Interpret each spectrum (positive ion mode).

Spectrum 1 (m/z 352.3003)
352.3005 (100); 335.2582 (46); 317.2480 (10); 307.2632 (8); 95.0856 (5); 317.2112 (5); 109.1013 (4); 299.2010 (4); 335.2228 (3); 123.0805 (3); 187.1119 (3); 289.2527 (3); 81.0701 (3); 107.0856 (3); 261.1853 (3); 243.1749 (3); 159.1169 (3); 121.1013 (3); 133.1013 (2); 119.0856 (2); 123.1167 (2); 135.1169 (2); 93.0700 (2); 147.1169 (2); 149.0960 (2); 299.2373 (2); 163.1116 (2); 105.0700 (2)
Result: Low-mass fragments fit 159.1169 C12H15+, 133.1013 C10H13+, 123.0805 C8H11O+, 121.1013 C9H13+, 109.1013 C8H13+, 107.0856 C8H11+, 95.0856 C7H11+, 81.0701 C6H9+. Retention time: 602 s.

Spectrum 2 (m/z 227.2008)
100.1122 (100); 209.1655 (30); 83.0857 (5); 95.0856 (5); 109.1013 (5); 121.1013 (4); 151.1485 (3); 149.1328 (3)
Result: Composition C14H27O2+; not identified further. A better scan would help confirm this. Some main peaks are unassigned, so the spectrum may be mixed. Retention time: 590 s.

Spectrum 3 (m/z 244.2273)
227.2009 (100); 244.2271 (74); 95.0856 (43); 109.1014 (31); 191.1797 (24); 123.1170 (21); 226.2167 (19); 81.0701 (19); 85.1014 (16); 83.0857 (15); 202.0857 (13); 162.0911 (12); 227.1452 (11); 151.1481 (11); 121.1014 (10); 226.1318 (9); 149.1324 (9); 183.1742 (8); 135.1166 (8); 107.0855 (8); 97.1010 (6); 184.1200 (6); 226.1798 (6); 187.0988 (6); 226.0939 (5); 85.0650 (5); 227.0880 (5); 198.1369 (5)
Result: Precursor loses NH3 to 227.2009, H2O to 226.2167. Tentatively the lipid NAE 12:0 (C14H29NO2, [M+H]+). Confidence 0.54. Retention time: 595 s.

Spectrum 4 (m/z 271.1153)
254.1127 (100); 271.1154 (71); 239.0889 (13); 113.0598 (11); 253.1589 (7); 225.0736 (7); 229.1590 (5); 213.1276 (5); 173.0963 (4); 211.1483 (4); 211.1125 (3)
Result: Precursor loses CH4O to 239.0889. Low-mass fragments fit 113.0598 C6H9O2+. Tentative formulas, best first: C17H19OS+ 0.46. Retention time: 604 s.

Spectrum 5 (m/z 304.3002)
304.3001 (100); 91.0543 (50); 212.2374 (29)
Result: Benzododecinium, CCCCCCCCCCCC[N+](C)(C)Cc1ccccc1 or a close isomer (C21H38N, [M]+). Likely class: Benzene and substituted derivatives. Confidence 0.97. Retention time: 589 s.
Structure candidates for C21H38N [M]+, most likely first: Benzododecinium, CCCCCCCCCCCC[N+](C)(C)Cc1ccccc1 97%; none of these 3%

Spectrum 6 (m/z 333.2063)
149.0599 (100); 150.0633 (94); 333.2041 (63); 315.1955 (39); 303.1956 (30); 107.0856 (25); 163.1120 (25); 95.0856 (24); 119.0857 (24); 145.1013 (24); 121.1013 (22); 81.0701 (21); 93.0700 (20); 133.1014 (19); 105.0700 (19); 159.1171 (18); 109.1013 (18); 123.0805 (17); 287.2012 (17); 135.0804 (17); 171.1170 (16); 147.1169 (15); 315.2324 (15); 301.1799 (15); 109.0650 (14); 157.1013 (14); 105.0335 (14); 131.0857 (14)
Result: Precursor loses H2O to 315.1955, CH2O to 303.1956, CH4O to 301.1799, CH2O2 to 287.2012. Low-mass fragments fit 163.1120 C11H15O+, 145.1013 C11H13+, 121.1013 C9H13+, 119.0857 C9H11+, 107.0856 C8H11+, 95.0856 C7H11+, 93.0700 C7H9+, 81.0701 C6H9+. Retention time: 599 s.

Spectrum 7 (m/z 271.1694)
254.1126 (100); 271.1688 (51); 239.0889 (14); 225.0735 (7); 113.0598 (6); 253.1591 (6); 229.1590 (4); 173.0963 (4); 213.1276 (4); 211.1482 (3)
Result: Composition C18H23O2+; not identified further. Retention time: 604 s.

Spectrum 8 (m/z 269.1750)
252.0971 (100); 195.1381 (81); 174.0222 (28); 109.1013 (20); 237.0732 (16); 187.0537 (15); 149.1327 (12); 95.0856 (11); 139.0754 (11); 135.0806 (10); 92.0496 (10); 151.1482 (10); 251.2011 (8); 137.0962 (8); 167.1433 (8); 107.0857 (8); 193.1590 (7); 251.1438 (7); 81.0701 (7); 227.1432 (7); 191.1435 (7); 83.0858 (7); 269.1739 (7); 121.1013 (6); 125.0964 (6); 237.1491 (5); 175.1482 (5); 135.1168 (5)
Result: Likely formula C15H24O4 ([M+H]+, ion C15H25O4+). Retention time: 594 s.

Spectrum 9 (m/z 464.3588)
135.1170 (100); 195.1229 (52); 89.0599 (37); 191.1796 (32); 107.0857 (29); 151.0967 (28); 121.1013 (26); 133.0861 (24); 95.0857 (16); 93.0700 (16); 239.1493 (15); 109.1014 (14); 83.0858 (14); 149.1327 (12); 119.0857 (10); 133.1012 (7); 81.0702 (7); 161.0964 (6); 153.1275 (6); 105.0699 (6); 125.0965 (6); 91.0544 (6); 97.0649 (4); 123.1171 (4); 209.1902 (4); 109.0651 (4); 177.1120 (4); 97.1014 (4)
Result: Likely formula C24H46O7 ([M+NH4]+, ion C24H50NO7+). Confidence 0.86. Retention time: 589 s.

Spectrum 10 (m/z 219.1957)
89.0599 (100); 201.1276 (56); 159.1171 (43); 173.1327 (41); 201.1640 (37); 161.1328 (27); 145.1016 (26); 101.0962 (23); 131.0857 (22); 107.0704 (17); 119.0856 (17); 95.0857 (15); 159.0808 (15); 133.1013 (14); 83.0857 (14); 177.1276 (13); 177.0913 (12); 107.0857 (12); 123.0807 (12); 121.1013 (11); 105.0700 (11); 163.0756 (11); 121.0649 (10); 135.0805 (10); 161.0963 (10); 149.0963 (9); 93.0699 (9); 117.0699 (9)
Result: Composition C12H27O3+; not identified further. A better scan would help confirm this. Retention time: 603 s.

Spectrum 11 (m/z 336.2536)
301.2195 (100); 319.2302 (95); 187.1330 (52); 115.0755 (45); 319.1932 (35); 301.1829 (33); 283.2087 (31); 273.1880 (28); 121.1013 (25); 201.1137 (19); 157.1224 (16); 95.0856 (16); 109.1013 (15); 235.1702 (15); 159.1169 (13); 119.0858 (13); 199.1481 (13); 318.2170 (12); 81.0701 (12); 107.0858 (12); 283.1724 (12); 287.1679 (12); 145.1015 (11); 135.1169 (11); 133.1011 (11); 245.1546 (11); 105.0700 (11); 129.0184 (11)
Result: Best ion formula, uncertain: C20H34NO3+. A better scan would help confirm this. Retention time: 589 s.

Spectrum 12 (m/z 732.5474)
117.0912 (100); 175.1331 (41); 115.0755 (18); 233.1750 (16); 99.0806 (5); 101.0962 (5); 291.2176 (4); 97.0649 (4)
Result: Likely PPG (12), CC(O)COC(C)COC(C)COC(C)COC(C)COC(C)COC(C)COC(C)COC(C)COC(C)COC(C)COC(C)CO (C36H74O13, [M+NH4]+). Likely class: Organooxygen compounds. Confidence 0.89. Retention time: 596 s.
Structure candidates for C36H74O13 [M+NH4]+, most likely first: PPG (12), CC(O)COC(C)COC(C)COC(C)COC(C)COC(C)COC(C)COC(C)COC(C)COC(C)COC(C)COC(C)CO 89%; none of these 11%

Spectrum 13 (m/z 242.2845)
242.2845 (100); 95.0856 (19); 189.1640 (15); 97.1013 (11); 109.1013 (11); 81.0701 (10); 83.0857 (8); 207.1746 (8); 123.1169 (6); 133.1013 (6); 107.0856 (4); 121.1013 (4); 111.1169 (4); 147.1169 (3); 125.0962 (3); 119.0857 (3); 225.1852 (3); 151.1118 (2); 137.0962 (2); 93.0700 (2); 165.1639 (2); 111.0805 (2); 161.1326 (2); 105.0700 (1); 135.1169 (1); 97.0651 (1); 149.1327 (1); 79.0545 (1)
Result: Best ion formula, uncertain: C16H36N+. Retention time: 592 s.

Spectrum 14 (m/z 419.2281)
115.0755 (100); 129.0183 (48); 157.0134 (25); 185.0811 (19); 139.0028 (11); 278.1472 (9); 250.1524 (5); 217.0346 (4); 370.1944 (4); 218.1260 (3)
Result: [M+H]+ of C20H34O9; a weak lead is CCCCOC(=O)COC(=O)CC(O)(CC(=O)OCCCC)C(=O)OCCCC or something close to it. Likely class: Carboxylic acids and derivatives. Confidence 0.51. Retention time: 603 s.

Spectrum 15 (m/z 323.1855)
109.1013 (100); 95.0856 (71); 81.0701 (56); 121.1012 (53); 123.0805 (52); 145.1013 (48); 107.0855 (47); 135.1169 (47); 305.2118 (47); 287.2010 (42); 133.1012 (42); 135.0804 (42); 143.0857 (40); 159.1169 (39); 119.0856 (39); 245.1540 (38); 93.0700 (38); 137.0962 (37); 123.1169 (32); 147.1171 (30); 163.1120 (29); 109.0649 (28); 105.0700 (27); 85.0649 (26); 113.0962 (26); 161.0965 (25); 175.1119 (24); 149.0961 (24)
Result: Composition C18H27O5+; not identified further. A better scan would help confirm this. Confidence 0.92. Retention time: 596 s.

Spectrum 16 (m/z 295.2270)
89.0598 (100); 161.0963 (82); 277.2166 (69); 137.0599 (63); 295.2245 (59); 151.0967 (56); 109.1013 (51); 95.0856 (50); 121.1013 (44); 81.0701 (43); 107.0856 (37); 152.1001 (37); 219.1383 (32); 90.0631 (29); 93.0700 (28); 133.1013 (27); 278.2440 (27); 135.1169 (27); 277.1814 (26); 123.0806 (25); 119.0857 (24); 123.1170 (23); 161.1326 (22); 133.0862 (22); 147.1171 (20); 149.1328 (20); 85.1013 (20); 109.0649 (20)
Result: Precursor loses H2O to 277.2166. Low-mass fragments fit 133.1013 C10H13+, 121.1013 C9H13+, 109.1013 C8H13+, 107.0856 C8H11+, 95.0856 C7H11+, 93.0700 C7H9+, 89.0598 C4H9O2+, 81.0701 C6H9+. Commonly read as 89.0598 (polyethylene glycol unit), though other structures fit. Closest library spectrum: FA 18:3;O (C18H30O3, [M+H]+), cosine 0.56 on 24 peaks; too weak to name it. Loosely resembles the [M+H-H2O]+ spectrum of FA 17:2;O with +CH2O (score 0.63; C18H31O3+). Retention time: 605 s.

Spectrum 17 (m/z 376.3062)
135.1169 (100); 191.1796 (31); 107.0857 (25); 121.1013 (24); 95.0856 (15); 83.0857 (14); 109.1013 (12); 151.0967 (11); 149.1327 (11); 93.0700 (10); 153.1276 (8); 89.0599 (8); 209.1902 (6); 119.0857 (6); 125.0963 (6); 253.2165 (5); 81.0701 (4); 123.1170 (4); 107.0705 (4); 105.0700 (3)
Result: Likely formula C20H38O5 ([M+NH4]+, ion C20H42NO5+). Confidence 0.88. Retention time: 590 s.

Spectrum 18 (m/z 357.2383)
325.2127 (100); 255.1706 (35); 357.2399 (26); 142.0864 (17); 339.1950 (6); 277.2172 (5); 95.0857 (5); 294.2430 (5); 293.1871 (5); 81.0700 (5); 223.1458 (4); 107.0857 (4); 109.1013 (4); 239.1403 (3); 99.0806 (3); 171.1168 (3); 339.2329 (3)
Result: Precursor loses CH4O to 325.2127. Best ion formula, uncertain: C18H33N2O5+. Confidence 0.85. Retention time: 593 s.

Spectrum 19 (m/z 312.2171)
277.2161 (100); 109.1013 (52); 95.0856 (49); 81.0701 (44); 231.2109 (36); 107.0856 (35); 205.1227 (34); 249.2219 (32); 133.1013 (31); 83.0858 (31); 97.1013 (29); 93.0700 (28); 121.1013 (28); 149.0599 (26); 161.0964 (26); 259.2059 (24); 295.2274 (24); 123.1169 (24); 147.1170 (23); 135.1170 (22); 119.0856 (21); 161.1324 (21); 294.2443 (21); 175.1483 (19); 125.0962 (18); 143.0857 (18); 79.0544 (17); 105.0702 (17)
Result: Likely formula C17H26O4 ([M+NH4]+, ion C17H30NO4+). Confidence 0.93. Retention time: 605 s.

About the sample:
Source given for the study: environmental samples
Instrument: Q Exactive
Study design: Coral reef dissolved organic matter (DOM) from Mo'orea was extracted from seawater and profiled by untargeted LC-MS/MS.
Method: Q Exactive LC-MS/MS, PPL extract
Material: seawater DOM (PPL extract)
Setting: coral reef, Mo'orea
Title: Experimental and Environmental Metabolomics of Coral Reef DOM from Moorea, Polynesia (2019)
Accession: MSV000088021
